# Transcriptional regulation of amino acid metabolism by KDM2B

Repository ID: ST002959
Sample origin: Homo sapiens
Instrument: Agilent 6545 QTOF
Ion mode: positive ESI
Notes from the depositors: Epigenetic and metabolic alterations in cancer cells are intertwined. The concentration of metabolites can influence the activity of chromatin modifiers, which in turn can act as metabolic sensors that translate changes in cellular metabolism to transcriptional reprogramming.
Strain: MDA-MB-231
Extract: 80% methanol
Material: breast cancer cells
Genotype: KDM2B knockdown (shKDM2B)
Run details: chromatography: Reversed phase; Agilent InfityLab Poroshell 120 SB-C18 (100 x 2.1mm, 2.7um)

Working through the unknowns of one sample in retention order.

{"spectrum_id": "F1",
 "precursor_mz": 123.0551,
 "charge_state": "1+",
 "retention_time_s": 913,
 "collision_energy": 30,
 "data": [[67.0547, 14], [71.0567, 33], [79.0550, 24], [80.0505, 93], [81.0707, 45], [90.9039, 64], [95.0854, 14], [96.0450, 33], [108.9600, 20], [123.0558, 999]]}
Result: Likely Nicotinamide, NC(=O)c1cccnc1 (C6H6N2O, [M+H]+).

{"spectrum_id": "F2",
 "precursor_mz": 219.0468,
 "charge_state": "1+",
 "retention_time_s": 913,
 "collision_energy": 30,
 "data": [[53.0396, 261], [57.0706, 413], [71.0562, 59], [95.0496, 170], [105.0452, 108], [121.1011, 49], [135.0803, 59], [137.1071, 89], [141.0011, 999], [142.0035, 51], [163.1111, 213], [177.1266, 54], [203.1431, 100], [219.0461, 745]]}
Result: Likely Diphenylsulfone, O=S(=O)(c1ccccc1)c1ccccc1 (C12H10O2S, [M+H]+). The spectrum may be mixed.
Chance of each structure for C12H10O2S [M+H]+: Diphenylsulfone, O=S(=O)(c1ccccc1)c1ccccc1, p=0.89 | other, p=0.11
Peak formulas, by exact mass: 53.0396 C4H5+ | 95.0496 C6H7O+ | 141.0011 C6H5O2S+ (*S(=O)(=O)c1ccccc1) | 219.0461 C12H11O2S+ precursor

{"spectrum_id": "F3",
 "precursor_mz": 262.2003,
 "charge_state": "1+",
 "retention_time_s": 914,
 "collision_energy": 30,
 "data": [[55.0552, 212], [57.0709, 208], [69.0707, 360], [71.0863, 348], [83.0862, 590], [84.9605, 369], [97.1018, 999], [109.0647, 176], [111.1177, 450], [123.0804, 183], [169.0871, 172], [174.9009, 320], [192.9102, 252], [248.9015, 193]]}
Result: Best ion formula, uncertain: C13H28NO4+.
Peak formulas, by exact mass: 55.0552 C4H7+ | 57.0709 C4H9+ | 69.0707 C5H9+ | 71.0863 C5H11+ | 83.0862 C6H11+ | 97.1018 C7H13+ | 109.0647 C7H9O+ | 111.1177 C8H15+ | 123.0804 C8H11O+

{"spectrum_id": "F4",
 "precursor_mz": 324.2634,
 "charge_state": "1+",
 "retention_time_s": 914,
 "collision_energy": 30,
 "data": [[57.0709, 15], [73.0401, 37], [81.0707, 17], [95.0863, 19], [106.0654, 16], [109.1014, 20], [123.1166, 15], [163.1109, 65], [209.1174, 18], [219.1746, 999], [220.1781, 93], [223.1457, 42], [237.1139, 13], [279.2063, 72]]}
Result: Best ion formula, uncertain: C18H34N3O2+.
Peak formulas, by exact mass: 219.1746 C15H23O+ | 223.1457 C12H19N2O2+

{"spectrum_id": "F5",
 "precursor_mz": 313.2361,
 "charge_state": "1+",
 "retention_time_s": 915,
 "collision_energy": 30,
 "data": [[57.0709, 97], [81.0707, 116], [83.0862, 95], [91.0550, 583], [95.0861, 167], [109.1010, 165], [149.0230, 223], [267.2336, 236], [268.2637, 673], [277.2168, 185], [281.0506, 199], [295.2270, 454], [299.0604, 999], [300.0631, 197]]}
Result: Mass differences fit H2O to 295.2270, 2 H2O to 277.2168. Low-mass fragments fit 109.1010 C8H13+, 95.0861 C7H11+, 91.0550 C7H7+, 83.0862 C6H11+, 81.0707 C6H9+. No confident formula. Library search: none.

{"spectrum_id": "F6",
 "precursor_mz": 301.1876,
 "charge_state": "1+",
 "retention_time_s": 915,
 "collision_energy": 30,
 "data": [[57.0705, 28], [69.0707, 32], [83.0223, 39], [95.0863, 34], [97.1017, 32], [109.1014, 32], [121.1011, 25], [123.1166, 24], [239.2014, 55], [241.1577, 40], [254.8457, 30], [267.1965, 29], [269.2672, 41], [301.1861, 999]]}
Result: Low-mass fragments fit 121.1011 C9H13+, 109.1014 C8H13+, 97.1017 C7H13+, 95.0863 C7H11+, 69.0707 C5H9+, 57.0705 C4H9+. No confident formula. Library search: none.

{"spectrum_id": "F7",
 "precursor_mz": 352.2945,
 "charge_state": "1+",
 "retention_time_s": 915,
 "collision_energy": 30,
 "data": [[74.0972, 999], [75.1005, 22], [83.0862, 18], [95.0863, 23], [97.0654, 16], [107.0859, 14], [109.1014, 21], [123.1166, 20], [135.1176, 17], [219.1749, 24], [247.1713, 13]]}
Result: Low-mass fragments fit 74.0972 C4H12N+. Ranked ion formulas (unconfirmed): C20H38N3O2+ 0.80. If right, neutral C20H37N3O2, [M+H]+. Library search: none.

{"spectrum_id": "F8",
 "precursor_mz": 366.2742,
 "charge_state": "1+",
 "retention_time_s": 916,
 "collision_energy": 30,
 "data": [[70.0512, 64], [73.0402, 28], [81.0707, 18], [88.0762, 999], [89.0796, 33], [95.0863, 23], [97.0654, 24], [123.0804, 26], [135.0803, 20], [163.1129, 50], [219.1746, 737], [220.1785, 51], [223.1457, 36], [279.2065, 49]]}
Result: Ranked ion formulas (unconfirmed): C20H36N3O3+ 0.83. If right, neutral C20H35N3O3, [M+H]+. Under C20H36N3O3+: fragment formulas: 219.1746 C15H23O+, 163.1129 C11H15O+, 88.0762 C4H10NO+. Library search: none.

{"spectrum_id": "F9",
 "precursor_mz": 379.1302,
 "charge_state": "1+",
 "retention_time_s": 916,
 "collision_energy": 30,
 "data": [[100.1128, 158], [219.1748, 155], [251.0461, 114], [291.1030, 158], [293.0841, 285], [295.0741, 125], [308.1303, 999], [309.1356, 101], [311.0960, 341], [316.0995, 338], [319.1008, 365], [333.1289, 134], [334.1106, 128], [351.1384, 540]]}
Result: Mass differences fit CO to 351.1384, CH3NO to 334.1106. Low-mass fragments fit 100.1128 C6H14N+. No confident formula. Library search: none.

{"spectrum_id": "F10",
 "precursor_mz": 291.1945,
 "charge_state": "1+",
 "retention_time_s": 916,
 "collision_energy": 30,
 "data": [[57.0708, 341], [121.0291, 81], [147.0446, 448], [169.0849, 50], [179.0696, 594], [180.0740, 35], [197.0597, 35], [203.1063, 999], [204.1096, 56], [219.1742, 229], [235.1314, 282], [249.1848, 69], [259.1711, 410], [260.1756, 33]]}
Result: Best ion formula, uncertain: C18H27O3+. This spectrum alone may not be enough to confirm it.

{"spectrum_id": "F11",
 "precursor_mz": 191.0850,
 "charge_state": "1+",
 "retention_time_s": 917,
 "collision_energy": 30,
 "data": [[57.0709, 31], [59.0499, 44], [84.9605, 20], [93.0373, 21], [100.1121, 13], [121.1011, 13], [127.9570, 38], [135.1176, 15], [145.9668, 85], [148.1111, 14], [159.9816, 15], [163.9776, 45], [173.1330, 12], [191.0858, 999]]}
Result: Low-mass fragments fit 100.1121 C6H14N+, 59.0499 C3H7O+. No confident formula. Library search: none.

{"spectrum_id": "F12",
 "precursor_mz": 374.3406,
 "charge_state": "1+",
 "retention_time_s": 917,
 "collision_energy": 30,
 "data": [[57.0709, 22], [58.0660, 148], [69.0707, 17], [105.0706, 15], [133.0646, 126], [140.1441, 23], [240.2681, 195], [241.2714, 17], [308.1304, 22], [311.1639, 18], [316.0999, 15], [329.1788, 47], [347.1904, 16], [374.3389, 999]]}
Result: Low-mass fragments fit 140.1441 C9H18N+, 105.0706 C8H9+, 69.0707 C5H9+. No confident formula. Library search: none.

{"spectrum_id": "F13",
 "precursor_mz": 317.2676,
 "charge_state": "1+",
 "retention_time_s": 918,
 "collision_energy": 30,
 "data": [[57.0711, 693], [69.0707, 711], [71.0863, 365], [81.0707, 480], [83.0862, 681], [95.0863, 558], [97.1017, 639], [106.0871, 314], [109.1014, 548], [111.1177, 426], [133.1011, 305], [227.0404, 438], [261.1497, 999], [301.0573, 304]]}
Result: Ion formula C18H37O4+; adduct and structure open. Likely class: Fatty Acyls.
Peak formulas, by exact mass: 57.0711 C4H9+ | 69.0707 C5H9+ | 71.0863 C5H11+ | 81.0707 C6H9+ | 83.0862 C6H11+ | 95.0863 C7H11+ | 97.1017 C7H13+ | 109.1014 C8H13+ | 111.1177 C8H15+ | 133.1011 C10H13+

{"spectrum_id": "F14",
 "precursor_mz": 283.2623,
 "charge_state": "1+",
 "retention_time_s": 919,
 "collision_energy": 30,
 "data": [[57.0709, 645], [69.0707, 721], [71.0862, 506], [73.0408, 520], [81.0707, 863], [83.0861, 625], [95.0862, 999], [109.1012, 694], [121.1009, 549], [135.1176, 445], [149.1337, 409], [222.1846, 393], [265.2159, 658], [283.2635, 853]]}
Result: Likely formula C18H34O2 ([M+H]+, ion C18H35O2+).
Peak formulas, by exact mass: 57.0709 C4H9+ | 69.0707 C5H9+ | 71.0862 C5H11+ | 81.0707 C6H9+ | 83.0861 C6H11+ | 95.0862 C7H11+ | 109.1012 C8H13+ | 121.1009 C9H13+ | 135.1176 C10H15+ | 149.1337 C11H17+ | 283.2635 C18H35O2+ precursor

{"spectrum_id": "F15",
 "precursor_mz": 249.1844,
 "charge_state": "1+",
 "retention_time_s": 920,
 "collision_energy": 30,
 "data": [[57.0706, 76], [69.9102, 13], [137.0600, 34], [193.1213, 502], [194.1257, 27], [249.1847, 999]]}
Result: Ion formula C16H25O2+; adduct and structure open. A better scan would help confirm this.

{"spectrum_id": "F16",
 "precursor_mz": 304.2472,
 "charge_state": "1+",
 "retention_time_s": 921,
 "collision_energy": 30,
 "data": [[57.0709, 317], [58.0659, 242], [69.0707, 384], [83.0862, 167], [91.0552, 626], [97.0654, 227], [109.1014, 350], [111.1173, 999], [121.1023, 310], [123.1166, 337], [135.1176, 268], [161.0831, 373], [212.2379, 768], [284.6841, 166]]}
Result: Best ion formula, uncertain: C16H34NO4+.
Peak formulas, by exact mass: 57.0709 C4H9+ | 69.0707 C5H9+ | 83.0862 C6H11+ | 91.0552 C7H7+ | 97.0654 C6H9O+ | 109.1014 C8H13+ | 111.1173 C8H15+ | 121.1023 C9H13+ | 123.1166 C9H15+ | 135.1176 C10H15+ | 212.2379 C14H30N+

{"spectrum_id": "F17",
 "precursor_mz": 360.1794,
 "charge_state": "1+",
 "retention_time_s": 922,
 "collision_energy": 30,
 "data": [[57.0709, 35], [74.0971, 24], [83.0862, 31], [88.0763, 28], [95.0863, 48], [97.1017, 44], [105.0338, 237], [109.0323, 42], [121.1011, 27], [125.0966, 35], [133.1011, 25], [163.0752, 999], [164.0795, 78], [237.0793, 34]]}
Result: Tentatively Di(propylene glycol) dibenzoate, CC(COCC(C)OC(=O)c1ccccc1)OC(=O)c1ccccc1 (C20H22O5, [M+NH4]+).
Chance of each structure for C20H22O5 [M+NH4]+: Di(propylene glycol) dibenzoate, CC(COCC(C)OC(=O)c1ccccc1)OC(=O)c1ccccc1, p=0.60 | 2-(2-benzoyloxypropoxy)propyl benzoate, CC(COC(=O)c1ccccc1)OCC(C)OC(=O)c1ccccc1, p=0.14 | 2-(1-benzoyloxypropan-2-yloxy)propyl benzoate, CC(COC(=O)c1ccccc1)OC(C)COC(=O)c1ccccc1, p=0.06 | 3-(3-benzoyloxypropoxy)propyl benzoate, O=C(OCCCOCCCOC(=O)c1ccccc1)c1ccccc1, p=0.04 | other, p=0.16
Peak formulas, by exact mass: 95.0863 C7H11+ | 97.1017 C7H13+ | 105.0338 C7H5O+ | 163.0752 C10H11O2+

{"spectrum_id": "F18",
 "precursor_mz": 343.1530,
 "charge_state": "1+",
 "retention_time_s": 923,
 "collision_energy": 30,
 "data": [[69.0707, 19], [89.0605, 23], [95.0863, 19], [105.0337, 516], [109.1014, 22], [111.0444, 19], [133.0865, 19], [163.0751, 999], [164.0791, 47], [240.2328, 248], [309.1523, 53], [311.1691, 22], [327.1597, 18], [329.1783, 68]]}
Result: Tentatively Di(propylene glycol) dibenzoate, CC(COCC(C)OC(=O)c1ccccc1)OC(=O)c1ccccc1 (C20H22O5, [M+H]+).
Chance of each structure for C20H22O5 [M+H]+: Di(propylene glycol) dibenzoate, CC(COCC(C)OC(=O)c1ccccc1)OC(=O)c1ccccc1, p=0.59 | 2-(2-benzoyloxypropoxy)propyl benzoate, CC(COC(=O)c1ccccc1)OCC(C)OC(=O)c1ccccc1, p=0.11 | 3-(3-benzoyloxypropoxy)propyl benzoate, O=C(OCCCOCCCOC(=O)c1ccccc1)c1ccccc1, p=0.10 | 2-(1-benzoyloxypropan-2-yloxy)propyl benzoate, CC(COC(=O)c1ccccc1)OC(C)COC(=O)c1ccccc1, p=0.09 | other, p=0.11
Peak formulas, by exact mass: 105.0337 C7H5O+ | 163.0751 C10H11O2+

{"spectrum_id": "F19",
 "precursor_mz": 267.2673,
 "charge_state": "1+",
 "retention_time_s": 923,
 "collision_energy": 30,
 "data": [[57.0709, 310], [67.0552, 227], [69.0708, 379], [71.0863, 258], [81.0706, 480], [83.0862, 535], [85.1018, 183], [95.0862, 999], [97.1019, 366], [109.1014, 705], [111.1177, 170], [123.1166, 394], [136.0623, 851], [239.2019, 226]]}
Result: Likely formula C18H34O ([M+H]+, ion C18H35O+).
Peak formulas, by exact mass: 57.0709 C4H9+ | 67.0552 C5H7+ | 69.0708 C5H9+ | 71.0863 C5H11+ | 81.0706 C6H9+ | 83.0862 C6H11+ | 85.1018 C6H13+ | 95.0862 C7H11+ | 97.1019 C7H13+ | 109.1014 C8H13+ | 111.1177 C8H15+ | 123.1166 C9H15+

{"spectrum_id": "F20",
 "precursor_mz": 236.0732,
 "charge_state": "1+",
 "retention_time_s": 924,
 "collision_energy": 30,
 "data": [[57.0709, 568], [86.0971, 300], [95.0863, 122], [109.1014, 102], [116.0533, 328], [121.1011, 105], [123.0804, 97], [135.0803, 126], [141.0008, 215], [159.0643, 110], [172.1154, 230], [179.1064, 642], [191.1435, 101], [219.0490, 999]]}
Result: Best ion formula, uncertain: C12H14NO2S+.
Peak formulas, by exact mass: 57.0709 C4H9+ | 95.0863 C7H11+ | 121.1011 C9H13+ | 123.0804 C8H11O+ | 135.0803 C9H11O+ | 141.0008 C6H5O2S+ | 219.0490 C12H11O2S+

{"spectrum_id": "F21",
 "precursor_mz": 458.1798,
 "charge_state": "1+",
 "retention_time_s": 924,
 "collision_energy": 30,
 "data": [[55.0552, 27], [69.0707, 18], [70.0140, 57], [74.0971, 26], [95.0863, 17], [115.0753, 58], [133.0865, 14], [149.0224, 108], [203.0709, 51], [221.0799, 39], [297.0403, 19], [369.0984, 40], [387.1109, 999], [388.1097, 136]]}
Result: Likely formula C24H24O8 ([M+NH4]+, ion C24H28NO8+).

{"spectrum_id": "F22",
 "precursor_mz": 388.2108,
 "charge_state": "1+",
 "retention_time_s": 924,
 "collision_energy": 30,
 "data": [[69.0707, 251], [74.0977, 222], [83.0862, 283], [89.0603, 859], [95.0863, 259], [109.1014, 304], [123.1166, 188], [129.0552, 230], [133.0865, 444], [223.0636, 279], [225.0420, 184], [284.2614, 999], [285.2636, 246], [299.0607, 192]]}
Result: Best ion formula, uncertain: C22H30NO5+.
Peak formulas, by exact mass: 69.0707 C5H9+ | 83.0862 C6H11+ | 95.0863 C7H11+ | 109.1014 C8H13+ | 123.1166 C9H15+ | 129.0552 C6H9O3+

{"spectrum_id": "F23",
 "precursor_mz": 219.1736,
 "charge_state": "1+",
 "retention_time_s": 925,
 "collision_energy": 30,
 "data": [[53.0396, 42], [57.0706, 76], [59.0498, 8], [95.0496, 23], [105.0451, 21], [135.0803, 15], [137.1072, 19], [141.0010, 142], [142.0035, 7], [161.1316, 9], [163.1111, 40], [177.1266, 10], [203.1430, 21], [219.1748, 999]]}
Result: Best ion formula, uncertain: C15H23O+. Possibly formed in the source.

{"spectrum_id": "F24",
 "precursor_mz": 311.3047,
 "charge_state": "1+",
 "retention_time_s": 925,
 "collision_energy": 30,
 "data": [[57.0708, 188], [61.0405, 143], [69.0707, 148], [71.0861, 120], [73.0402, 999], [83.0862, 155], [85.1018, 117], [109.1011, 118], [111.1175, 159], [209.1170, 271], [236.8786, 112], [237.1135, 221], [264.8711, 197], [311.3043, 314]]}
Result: Best ion formula, uncertain: C19H39N2O+.
Chance of each structure for C19H38N2O [M+H]+: [(Z)-octadec-9-enyl]urea, CCCCCCCCC=CCCCCCCCCNC(N)=O, p=0.20 | other, p=0.80
Peak formulas, by exact mass: 57.0708 C4H9+ | 69.0707 C5H9+ | 71.0861 C5H11+ | 73.0402 C2H5N2O+ | 83.0862 C6H11+ | 85.1018 C6H13+ | 109.1011 C8H13+ | 111.1175 C8H15+ | 311.3043 C19H39N2O+ precursor

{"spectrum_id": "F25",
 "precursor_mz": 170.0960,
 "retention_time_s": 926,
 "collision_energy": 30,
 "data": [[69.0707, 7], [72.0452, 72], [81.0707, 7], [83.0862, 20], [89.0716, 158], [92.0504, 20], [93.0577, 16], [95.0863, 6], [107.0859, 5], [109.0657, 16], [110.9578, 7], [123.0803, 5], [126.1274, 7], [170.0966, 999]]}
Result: Ion formula C12H12N+; adduct and structure open. Possibly formed in the source.

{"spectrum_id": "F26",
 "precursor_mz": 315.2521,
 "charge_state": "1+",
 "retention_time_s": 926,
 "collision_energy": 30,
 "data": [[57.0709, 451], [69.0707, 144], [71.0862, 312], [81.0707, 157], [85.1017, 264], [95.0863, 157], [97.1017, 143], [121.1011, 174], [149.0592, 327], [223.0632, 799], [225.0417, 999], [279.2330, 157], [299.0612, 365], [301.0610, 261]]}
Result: Best ion formula, uncertain: C18H35O4+. This ion alone may not settle the call. Some main peaks are unassigned, so the spectrum may be mixed.

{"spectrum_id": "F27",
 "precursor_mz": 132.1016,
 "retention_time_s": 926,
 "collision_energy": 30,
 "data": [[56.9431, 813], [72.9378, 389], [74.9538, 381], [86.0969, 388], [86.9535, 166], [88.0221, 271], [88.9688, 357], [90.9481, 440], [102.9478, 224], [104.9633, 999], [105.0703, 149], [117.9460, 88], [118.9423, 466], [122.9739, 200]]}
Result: Ion formula C6H14NO2+; adduct and structure open. Some main peaks are unassigned, so the spectrum may be mixed.

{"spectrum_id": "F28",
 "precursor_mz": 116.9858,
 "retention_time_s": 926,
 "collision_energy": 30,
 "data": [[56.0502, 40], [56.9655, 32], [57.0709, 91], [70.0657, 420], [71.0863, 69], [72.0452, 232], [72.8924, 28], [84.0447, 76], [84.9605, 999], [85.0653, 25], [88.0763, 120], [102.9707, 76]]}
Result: Mass differences fit CH4O to 84.9605. No confident formula. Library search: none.

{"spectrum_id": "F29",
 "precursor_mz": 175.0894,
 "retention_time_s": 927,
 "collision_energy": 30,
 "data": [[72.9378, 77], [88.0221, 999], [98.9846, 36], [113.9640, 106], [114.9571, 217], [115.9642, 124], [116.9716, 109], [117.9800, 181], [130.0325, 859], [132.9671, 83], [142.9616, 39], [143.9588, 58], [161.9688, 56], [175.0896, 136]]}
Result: Tentatively N,N-dimethylmorpholine-4-carbothioamide, CN(C)C(=S)N1CCOCC1 (C7H14N2OS, [M+H]+).
Chance of each structure for C7H14N2OS [M+H]+: N,N-dimethylmorpholine-4-carbothioamide, CN(C)C(=S)N1CCOCC1, p=0.54 | other, p=0.46
Peak formulas, by exact mass: 88.0221 C3H6NS+ | 130.0325 C5H8NOS+ | 175.0896 C7H15N2OS+ precursor
